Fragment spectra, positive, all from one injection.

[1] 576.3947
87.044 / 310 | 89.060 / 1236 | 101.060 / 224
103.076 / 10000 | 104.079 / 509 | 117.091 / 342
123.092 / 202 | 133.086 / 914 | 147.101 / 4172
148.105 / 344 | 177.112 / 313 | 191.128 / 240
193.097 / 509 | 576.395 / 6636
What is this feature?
Ion C26H58NO12+, likely [M+NH4]+ of C26H54O12; structure open. Class: Organooxygen compounds. Estimated probability 0.76. Retention 185 s.
Peak assignments: m/z 576.395 C26H58NO12+ (precursor) | m/z 147.101 C7H15O3+ | m/z 103.076 C5H11O2+ | m/z 89.060 C4H9O2+
Structure candidates for C26H54O12 [M+NH4]+, most likely first: COCCOCCOCCOCCOCCOCCOCCOCCOCCOCCOCCOC(C)C 47% | CCCOCCOCCOCCOCCOCCOCCOCCOCCOCCOCCOCCOC 10% | CCOCCOCCOCCOCCOCCOCCOCCOCCOCCOCCOCCOCC 3% | something else 40%

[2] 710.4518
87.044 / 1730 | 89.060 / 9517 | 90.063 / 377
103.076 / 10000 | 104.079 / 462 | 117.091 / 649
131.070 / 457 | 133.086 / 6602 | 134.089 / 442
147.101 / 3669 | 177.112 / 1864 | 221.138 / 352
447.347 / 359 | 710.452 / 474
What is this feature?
[M+NH4]+ of C31H64O16; best candidate, uncertain: COCCOCCOCCOCCOCCOCCOCCOCCOCCOCCOCCOCCOCCOCCOCCO. Class: Organooxygen compounds. Estimated probability 0.62. Retention 185 s.
Peak assignments: m/z 710.452 C31H68NO16+ (precursor) | m/z 177.112 C8H17O4+ | m/z 147.101 C7H15O3+ | m/z 131.070 C6H11O3+ | m/z 117.091 C6H13O2+ | m/z 103.076 C5H11O2+ | m/z 89.060 C4H9O2+ | m/z 87.044 C4H7O2+
Structure candidates for C31H64O16 [M+NH4]+, most likely first: COCCOCCOCCOCCOCCOCCOCCOCCOCCOCCOCCOCCOCCOCCOCCO 62% | something else 38%

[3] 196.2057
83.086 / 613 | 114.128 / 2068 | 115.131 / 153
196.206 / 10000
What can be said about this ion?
Likely N,N-Dicyclohexylmethylamine, CN(C1CCCCC1)C1CCCCC1 (C13H25N, [M+H]+). Class: Organonitrogen compounds. Estimated probability 0.88. Retention 186 s.
Peak assignments: m/z 196.206 C13H26N+ (precursor) | m/z 114.128 C7H16N+ loss of C6H10 | m/z 83.086 C6H11+
Structure candidates for C13H25N [M+H]+, most likely first: N,N-Dicyclohexylmethylamine, CN(C1CCCCC1)C1CCCCC1 88% | N-hept-6-enylcyclohexanamine, C=CCCCCCNC1CCCCC1 5% | something else 7%

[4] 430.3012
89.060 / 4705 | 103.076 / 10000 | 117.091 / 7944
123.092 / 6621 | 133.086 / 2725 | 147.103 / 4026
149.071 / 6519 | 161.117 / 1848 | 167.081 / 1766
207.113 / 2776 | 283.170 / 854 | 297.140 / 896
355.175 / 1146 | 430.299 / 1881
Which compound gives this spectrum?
Ion formula probably C19H44NO9+. Estimated probability 0.77. Retention 186 s.
Peak assignments: m/z 430.299 C19H44NO9+ (precursor) | m/z 161.117 C8H17O3+ | m/z 147.103 C7H15O3+ | m/z 117.091 C6H13O2+ | m/z 103.076 C5H11O2+ | m/z 89.060 C4H9O2+

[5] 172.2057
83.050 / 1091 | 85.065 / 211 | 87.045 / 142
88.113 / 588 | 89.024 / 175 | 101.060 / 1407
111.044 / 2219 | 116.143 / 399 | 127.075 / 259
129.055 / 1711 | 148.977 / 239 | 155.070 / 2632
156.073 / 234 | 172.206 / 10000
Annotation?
Ion formula probably C11H26N+. The call may need more than this one scan. Retention 188 s.

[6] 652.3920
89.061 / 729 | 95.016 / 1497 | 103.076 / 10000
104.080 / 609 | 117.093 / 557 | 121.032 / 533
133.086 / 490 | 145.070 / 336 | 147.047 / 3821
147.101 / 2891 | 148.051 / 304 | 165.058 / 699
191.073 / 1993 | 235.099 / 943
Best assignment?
Ion formula probably C28H62NO13S+. Estimated probability 0.53. Retention 188 s.
Peak assignments: m/z 191.073 C8H15O3S+ | m/z 165.058 C6H13O3S+ | m/z 147.101 C7H15O3+ | m/z 147.047 C6H11O2S+ | m/z 121.032 C4H9O2S+ | m/z 117.093 C6H13O2+ | m/z 103.076 C5H11O2+ | m/z 95.016 C2H7O2S+ | m/z 89.061 C4H9O2+

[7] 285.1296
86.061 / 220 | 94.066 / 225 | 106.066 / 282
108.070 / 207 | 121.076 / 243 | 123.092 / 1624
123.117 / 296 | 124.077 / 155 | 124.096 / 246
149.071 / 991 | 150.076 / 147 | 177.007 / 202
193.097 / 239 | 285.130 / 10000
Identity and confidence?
Composition C12H22NaO6+; not identified further. Another ion of the same compound would help confirm this. Retention 188 s.

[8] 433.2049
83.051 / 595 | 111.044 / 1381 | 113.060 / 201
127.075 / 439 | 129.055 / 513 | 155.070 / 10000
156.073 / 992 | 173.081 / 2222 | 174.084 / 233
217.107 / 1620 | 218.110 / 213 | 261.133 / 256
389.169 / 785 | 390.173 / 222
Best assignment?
[M+H]+ of C20H32O10; best candidate, uncertain: 1,4,7,14,17,20-hexaoxacyclohexacosane-8,13,21,26-tetrone, O=C1CCCCC(=O)OCCOCCOC(=O)CCCCC(=O)OCCOCCO1. Class: Carboxylic acids and derivatives. Estimated probability 0.66. Retention 188 s.
Peak assignments: m/z 217.107 C10H17O5+ | m/z 129.055 C6H9O3+ | m/z 127.075 C7H11O2+ | m/z 111.044 C6H7O2+ | m/z 83.051 C5H7O+
Structure candidates for C20H32O10 [M+H]+, most likely first: 1,4,7,14,17,20-hexaoxacyclohexacosane-8,13,21,26-tetrone, O=C1CCCCC(=O)OCCOCCOC(=O)CCCCC(=O)OCCOCCO1 66% | something else 34%

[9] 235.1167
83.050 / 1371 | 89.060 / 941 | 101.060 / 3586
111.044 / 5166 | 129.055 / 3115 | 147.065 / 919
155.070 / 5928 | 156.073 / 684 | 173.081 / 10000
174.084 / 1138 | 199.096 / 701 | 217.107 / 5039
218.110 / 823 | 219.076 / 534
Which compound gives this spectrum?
Tentatively 6-[2-(2-hydroxyethoxy)ethoxy]-6-oxohexanoic acid, O=C(O)CCCCC(=O)OCCOCCO or a related isomer (C10H18O6, [M+H]+). Class: Hydroxy acids and derivatives. Estimated probability 0.51. Retention 189 s.
Peak assignments: m/z 217.107 C10H17O5+ loss of H2O | m/z 199.096 C10H15O4+ loss of 2 H2O | m/z 147.065 C6H11O4+ loss of C4H8O2 | m/z 129.055 C6H9O3+ | m/z 111.044 C6H7O2+ | m/z 101.060 C5H9O2+ | m/z 89.060 C4H9O2+ | m/z 83.050 C5H7O+
Structure candidates for C10H18O6 [M+H]+, most likely first: 6-[2-(2-hydroxyethoxy)ethoxy]-6-oxohexanoic acid, O=C(O)CCCCC(=O)OCCOCCO 33% | bis(2-hydroxyethyl) hexanedioate, O=C(CCCCC(=O)OCCO)OCCO 18% | something else 49%

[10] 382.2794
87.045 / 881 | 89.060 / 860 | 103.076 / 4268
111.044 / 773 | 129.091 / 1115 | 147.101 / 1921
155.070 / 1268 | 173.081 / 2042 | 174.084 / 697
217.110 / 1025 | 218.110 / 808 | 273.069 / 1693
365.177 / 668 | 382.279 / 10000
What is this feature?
By mass alone: 89.060 C4H9O2+, 87.045 C4H7O2+. Possible markers: 89.060 (polyethylene glycol unit). Formula candidates: C18H40NO7+, score 0.28. Retention 189 s.

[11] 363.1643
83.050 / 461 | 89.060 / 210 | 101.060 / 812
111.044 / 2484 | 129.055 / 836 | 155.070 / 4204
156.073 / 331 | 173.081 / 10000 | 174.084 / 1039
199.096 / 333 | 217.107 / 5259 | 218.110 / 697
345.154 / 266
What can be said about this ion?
[M+H]+ of C16H26O9; best candidate, uncertain: O=C(O)CCCCC(=O)OCCOCCOC(=O)CCCCC(=O)O. Class: Carboxylic acids and derivatives. Estimated probability 0.57. Retention 189 s.
Peak assignments: m/z 217.107 C10H17O5+ | m/z 129.055 C6H9O3+ | m/z 111.044 C6H7O2+ | m/z 101.060 C5H9O2+ | m/z 83.050 C5H7O+
Structure candidates for C16H26O9 [M+H]+, most likely first: O=C(O)CCCCC(=O)OCCOCCOC(=O)CCCCC(=O)O 57% | something else 43%

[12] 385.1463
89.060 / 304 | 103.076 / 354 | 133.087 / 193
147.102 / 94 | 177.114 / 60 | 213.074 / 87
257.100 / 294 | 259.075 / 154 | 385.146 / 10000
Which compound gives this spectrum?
[M+Na]+ of C16H26O9; best candidate, uncertain: O=C(O)CCCCC(=O)OCCOCCOC(=O)CCCCC(=O)O. Class: Carboxylic acids and derivatives. Another ion of the same compound would help confirm this. Estimated probability 0.52. Retention 190 s.
Peak assignments: m/z 385.146 C16H26NaO9+ (precursor) | m/z 213.074 C8H14NaO5+ | m/z 177.114 C8H17O4+ | m/z 147.102 C7H15O3+ | m/z 103.076 C5H11O2+ | m/z 89.060 C4H9O2+

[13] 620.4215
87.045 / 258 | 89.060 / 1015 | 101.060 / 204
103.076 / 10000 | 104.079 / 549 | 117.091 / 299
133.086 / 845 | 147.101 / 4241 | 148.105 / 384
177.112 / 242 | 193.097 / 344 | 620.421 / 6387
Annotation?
Ion C28H62NO13+, likely [M+NH4]+ of C28H58O13; structure open. Class: Organooxygen compounds. Estimated probability 0.79. Retention 190 s.
Peak assignments: m/z 620.421 C28H62NO13+ (precursor) | m/z 147.101 C7H15O3+ | m/z 103.076 C5H11O2+ | m/z 89.060 C4H9O2+
Structure candidates for C28H58O13 [M+NH4]+, most likely first: COCCOCCOCCOCCOCCOCCOCCOCCOCCOCCOCCOCCOC(C)C 30% | CCCOCCOCCOCCOCCOCCOCCOCCOCCOCCOCCOCCOCCOC 13% | CCOCCOCCOCCOCCOCCOCCOCCOCCOCCOCCOCCOCCOCC 5% | something else 52%

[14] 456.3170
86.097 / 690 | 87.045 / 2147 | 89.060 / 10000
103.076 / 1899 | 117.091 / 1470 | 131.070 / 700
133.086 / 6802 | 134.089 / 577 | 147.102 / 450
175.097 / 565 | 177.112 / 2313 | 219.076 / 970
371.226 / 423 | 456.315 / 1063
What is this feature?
Ion formula probably C21H46NO9+. Estimated probability 0.67. Retention 191 s.
Peak assignments: m/z 456.315 C21H46NO9+ (precursor) | m/z 371.226 C16H35O9+ loss of C5H11N | m/z 177.112 C8H17O4+ | m/z 175.097 C8H15O4+ | m/z 147.102 C7H15O3+ | m/z 131.070 C6H11O3+ | m/z 117.091 C6H13O2+ | m/z 103.076 C5H11O2+ | m/z 89.060 C4H9O2+ | m/z 87.045 C4H7O2+

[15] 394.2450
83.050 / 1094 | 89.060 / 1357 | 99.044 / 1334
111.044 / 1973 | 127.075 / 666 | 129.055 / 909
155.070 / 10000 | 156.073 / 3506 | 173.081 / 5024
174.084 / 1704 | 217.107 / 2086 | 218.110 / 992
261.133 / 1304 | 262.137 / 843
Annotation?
Ion formula probably C18H36NO8+. This scan alone may not settle the call. Estimated probability 0.74. Retention 191 s.
Peak assignments: m/z 261.133 C12H21O6+ | m/z 217.107 C10H17O5+ | m/z 129.055 C6H9O3+ | m/z 127.075 C7H11O2+ | m/z 111.044 C6H7O2+ | m/z 99.044 C5H7O2+ | m/z 89.060 C4H9O2+ | m/z 83.050 C5H7O+

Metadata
Sample origin: Homo sapiens
Instrument: Q Exactive
Preparation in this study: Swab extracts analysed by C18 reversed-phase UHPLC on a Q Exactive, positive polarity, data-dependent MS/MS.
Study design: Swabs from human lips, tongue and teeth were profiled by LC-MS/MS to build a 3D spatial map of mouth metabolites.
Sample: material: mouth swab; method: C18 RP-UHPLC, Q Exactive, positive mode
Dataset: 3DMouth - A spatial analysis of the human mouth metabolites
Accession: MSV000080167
